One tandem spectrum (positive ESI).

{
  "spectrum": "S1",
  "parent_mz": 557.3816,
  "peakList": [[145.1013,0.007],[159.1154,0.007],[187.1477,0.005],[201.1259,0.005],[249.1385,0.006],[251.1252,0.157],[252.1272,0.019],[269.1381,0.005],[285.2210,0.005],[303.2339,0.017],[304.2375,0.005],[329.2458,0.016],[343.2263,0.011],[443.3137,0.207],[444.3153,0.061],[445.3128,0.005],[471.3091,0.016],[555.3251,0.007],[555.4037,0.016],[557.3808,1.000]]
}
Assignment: Tentative composition C32H54NaO6+. Elutes at 5.9 min.
Peak formulas, by exact mass: 557.3808 C32H54NaO6+ precursor | 343.2263 C22H31O3+ | 251.1252 C12H20NaO4+

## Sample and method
Mass spectrometer: maXis
Sample metadata: run type: standard; method: LC-MS/MS, maXis Q-ToF, positive mode; material: synthetic acyl ester mixture with fatty acid C20:3
Dataset: Synthetic mixtures of acyl esters
Keywords: acyl esters, lipid
MassIVE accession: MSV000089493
